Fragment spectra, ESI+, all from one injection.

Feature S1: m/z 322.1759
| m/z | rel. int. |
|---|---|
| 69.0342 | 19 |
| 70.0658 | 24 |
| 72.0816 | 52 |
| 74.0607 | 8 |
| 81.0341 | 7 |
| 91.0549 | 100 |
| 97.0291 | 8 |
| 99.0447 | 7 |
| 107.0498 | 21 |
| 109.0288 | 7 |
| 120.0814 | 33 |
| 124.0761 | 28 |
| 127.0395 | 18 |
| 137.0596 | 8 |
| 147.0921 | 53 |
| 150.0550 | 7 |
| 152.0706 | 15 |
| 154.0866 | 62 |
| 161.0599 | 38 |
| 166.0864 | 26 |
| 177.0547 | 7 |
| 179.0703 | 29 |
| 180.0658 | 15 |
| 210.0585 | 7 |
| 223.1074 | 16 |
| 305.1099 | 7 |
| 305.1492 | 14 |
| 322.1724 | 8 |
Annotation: Low-mass fragments fit 147.0921 C9H11N2+, 127.0395 C6H7O3+, 124.0761 C7H10NO+, 120.0814 C8H10N+, 109.0288 C6H5O2+, 107.0498 C7H7O+, 99.0447 C5H7O2+, 97.0291 C5H5O2+, 91.0549 C7H7+, 81.0341 C5H5O+, 74.0607 C3H8NO+, 72.0816 C4H10N+, 70.0658 C4H8N+, 69.0342 C4H5O+. tR 454 s.

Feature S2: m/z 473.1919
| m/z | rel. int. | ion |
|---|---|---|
| 70.0659 | 10 | C4H8N+ |
| 72.0816 | 21 | C4H10N+ |
| 84.0814 | 3 | C5H10N+ |
| 86.0971 | 62 | C5H12N+ |
| 87.1004 | 3 |  |
| 88.0764 | 37 | C4H10NO+ |
| 107.0498 | 23 | C7H7O+ |
| 130.0655 | 9 | C9H8N+ |
| 137.0603 | 34 | C8H9O2+ |
| 138.0638 | 12 |  |
| 146.0599 | 3 | C9H8NO+ |
| 148.0605 | 6 | C5H10NO4+ |
| 185.1654 | 12 | C10H21N2O+ |
| 188.0715 | 11 | C11H10NO2+ |
| 203.0532 | 3 |  |
| 205.0982 | 3 | C11H13N2O2+ |
| 213.1602 | 11 | C11H21N2O2+ |
| 230.0813 | 3 |  |
| 261.1448 | 13 |  |
| 295.1895 | 3 |  |
| 311.1457 | 3 |  |
| 355.1743 | 10 |  |
| 367.1509 | 7 | C17H23N2O7+ (loss of C7H6O) |
| 429.2093 | 17 |  |
| 430.2139 | 6 |  |
| 455.1822 | 7 |  |
| 473.1967 | 100 | precursor |
Annotation: Ion C24H29N2O8+, likely [M+H]+ of C24H28N2O8; structure open. This scan alone may not settle the call. Confidence 0.83. tR 454 s.

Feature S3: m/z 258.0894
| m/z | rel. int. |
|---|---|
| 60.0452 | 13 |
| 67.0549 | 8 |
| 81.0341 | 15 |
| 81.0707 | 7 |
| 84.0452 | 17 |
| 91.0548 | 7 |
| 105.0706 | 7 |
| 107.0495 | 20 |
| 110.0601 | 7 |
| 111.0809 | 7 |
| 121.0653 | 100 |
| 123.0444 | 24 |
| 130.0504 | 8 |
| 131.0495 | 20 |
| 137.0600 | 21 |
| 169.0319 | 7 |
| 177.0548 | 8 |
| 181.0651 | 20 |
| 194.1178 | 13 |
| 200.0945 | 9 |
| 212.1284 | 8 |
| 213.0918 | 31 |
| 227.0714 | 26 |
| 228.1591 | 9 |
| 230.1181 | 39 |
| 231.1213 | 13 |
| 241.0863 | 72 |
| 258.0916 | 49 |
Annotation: Low-mass fragments fit 131.0495 C9H7O+, 130.0504 C5H8NO3+, 123.0444 C7H7O2+, 121.0653 C8H9O+, 111.0809 C7H11O+, 107.0495 C7H7O+, 105.0706 C8H9+, 91.0548 C7H7+, 84.0452 C4H6NO+, 81.0707 C6H9+, 81.0341 C5H5O+, 67.0549 C5H7+. tR 455 s.

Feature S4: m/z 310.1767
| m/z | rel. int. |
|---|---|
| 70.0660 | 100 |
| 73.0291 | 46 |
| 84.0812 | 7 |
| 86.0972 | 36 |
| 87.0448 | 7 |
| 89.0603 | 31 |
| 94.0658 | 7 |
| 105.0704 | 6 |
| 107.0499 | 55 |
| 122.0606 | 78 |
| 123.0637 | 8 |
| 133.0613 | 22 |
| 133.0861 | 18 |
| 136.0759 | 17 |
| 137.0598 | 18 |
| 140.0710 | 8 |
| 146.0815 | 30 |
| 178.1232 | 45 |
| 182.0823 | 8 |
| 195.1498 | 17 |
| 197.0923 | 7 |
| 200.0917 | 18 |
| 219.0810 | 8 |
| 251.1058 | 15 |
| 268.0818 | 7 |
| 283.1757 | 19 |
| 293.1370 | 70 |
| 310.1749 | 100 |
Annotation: Low-mass fragments fit 146.0815 C6H12NO3+, 140.0710 C7H10NO2+, 122.0606 C7H8NO+, 107.0499 C7H7O+, 105.0704 C8H9+, 94.0658 C6H8N+, 89.0603 C4H9O2+, 87.0448 C4H7O2+, 86.0972 C5H12N+, 84.0812 C5H10N+, 73.0291 C3H5O2+, 70.0660 C4H8N+. tR 454 s.

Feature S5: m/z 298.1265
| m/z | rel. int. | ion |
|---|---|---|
| 55.0188 | 6 | C3H3O+ |
| 70.0657 | 21 | C4H8N+ |
| 72.0815 | 18 | C4H10N+ |
| 73.0656 | 7 | C4H9O+ |
| 81.0342 | 19 | C5H5O+ |
| 81.0706 | 7 | C6H9+ |
| 86.0970 | 21 | C5H12N+ |
| 87.0446 | 18 | C4H7O2+ |
| 91.0546 | 8 | C7H7+ |
| 93.0705 | 9 | C7H9+ |
| 95.0495 | 6 | C6H7O+ |
| 101.0602 | 7 | C5H9O2+ (loss of C7H12NNaO4) |
| 107.0496 | 7 | C7H7O+ (loss of C5H14NNaO5) |
| 112.0398 | 8 | C5H6NO2+ (loss of C7H15NaO4) |
| 121.0654 | 100 | C8H9O+ (loss of C4H12NNaO5) |
| 123.0449 | 7 | C7H7O2+ (loss of C5H14NNaO4) |
| 130.9389 | 39 |  |
| 134.0268 | 8 |  |
| 136.0623 | 9 |  |
| 137.0601 | 17 | C8H9O2+ (loss of C4H12NNaO4) |
| 146.0606 | 67 | C9H8NO+ (loss of C3H13NaO5) |
| 147.0445 | 10 | C9H7O2+ (loss of C3H14NNaO4) |
| 149.0742 | 9 |  |
| 187.0013 | 28 |  |
| 188.0711 | 48 | C11H10NO2+ (loss of CH11NaO4) |
| 256.0973 | 9 |  |
| 281.1007 | 25 | C12H18NaO6+ (loss of NH3) |
| 298.1279 | 31 | precursor |
Annotation: Ion C12H21NNaO6+, likely [M+Na]+ of C12H21NO6; structure open. Another ion of the same compound would help confirm this. Confidence 0.88. tR 452 s.

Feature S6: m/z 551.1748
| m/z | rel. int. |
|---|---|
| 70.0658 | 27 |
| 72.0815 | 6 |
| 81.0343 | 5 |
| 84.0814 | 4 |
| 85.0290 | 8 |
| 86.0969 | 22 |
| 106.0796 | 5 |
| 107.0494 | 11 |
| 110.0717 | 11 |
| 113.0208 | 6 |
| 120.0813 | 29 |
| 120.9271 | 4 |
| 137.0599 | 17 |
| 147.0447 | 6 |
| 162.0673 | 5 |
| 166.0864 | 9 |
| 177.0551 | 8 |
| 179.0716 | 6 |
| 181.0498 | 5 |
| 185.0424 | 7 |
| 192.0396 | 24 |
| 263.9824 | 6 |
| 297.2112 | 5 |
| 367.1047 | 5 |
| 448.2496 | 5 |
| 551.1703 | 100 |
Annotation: Low-mass fragments fit 120.0813 C8H10N+, 110.0717 C5H8N3+, 107.0494 C7H7O+, 86.0969 C5H12N+, 85.0290 C4H5O2+, 84.0814 C5H10N+, 81.0343 C5H5O+, 72.0815 C4H10N+, 70.0658 C4H8N+. tR 452 s.

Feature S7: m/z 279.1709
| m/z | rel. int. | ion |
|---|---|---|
| 57.0708 | 6 | C4H9+ |
| 86.0972 | 10 | C5H12N+ (loss of C10H11NO3) |
| 91.0551 | 4 | C7H7+ (loss of C8H16N2O3) |
| 120.0813 | 100 | C8H10N+ (loss of C7H13NO3) |
| 121.0654 | 11 | C8H9O+ (loss of C7H14N2O2) |
| 121.0848 | 10 |  |
| 132.1023 | 5 | C6H14NO2+ (loss of C9H9NO) |
| 136.0761 | 5 | C8H10NO+ (loss of C7H13NO2) |
| 145.0289 | 17 | C9H5O2+ (loss of C6H18N2O) |
| 149.0238 | 60 | C8H5O3+ (loss of C7H18N2) |
| 150.0271 | 6 |  |
| 177.0551 | 40 | C10H9O3+ (loss of C5H14N2) |
| 233.1661 | 4 | C14H21N2O+ (loss of CH2O2) |
| 238.1078 | 5 |  |
| 262.1082 | 6 |  |
| 279.1707 | 10 | precursor |
Annotation: [M+H]+ of C15H22N2O3; a weak lead is Phenylalanylisoleucine, CCC(C)C(NC(=O)C(N)Cc1ccccc1)C(=O)O or something close to it. Confidence 0.69. tR 456 s.
Structure candidates for C15H22N2O3 [M+H]+, most likely first: 0.27 Phenylalanylisoleucine, CCC(C)C(NC(=O)C(N)Cc1ccccc1)C(=O)O | 0.16 H-Phe-Leu-OH, CC(C)CC(NC(=O)C(N)Cc1ccccc1)C(=O)O | 0.57 none of these

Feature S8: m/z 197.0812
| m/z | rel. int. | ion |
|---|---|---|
| 73.0293 | 19 | C3H5O2+ (loss of C7H8O2) |
| 81.0704 | 16 | C6H9+ (loss of C4H4O4) |
| 86.0610 | 36 |  |
| 91.0550 | 97 | C7H7+ (loss of C3H6O4) |
| 95.0497 | 14 | C6H7O+ (loss of C4H6O3) |
| 95.0860 | 15 | C7H11+ (loss of C3H2O4) |
| 105.0704 | 15 | C8H9+ (loss of C2H4O4) |
| 109.0654 | 24 | C7H9O+ (loss of C3H4O3) |
| 110.0603 | 14 |  |
| 114.0556 | 32 |  |
| 123.0445 | 19 | C7H7O2+ (loss of C3H6O2) |
| 124.0762 | 16 |  |
| 125.0600 | 31 | C7H9O2+ (loss of C3H4O2) |
| 137.0599 | 40 | C8H9O2+ (loss of C2H4O2) |
| 147.0446 | 29 | C9H7O2+ (loss of CH6O2) |
| 151.0393 | 100 | C8H7O3+ (loss of C2H6O) |
| 151.0754 | 14 | C9H11O2+ (loss of CH2O2) |
| 152.0430 | 14 |  |
| 152.0710 | 31 |  |
| 152.1074 | 65 |  |
| 155.0816 | 22 |  |
| 162.0911 | 16 |  |
| 179.0697 | 36 |  |
| 179.1067 | 15 |  |
| 179.1192 | 15 |  |
| 180.0661 | 18 |  |
| 180.1018 | 47 |  |
| 197.0782 | 25 |  |
Annotation: Ion C10H13O4+, likely [M+H]+ of C10H12O4; structure open. Confidence 0.83. tR 454 s.

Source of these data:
Sample origin: Cyrtopodium glutiniferum
MS platform: Q Exactive Plus
Preparation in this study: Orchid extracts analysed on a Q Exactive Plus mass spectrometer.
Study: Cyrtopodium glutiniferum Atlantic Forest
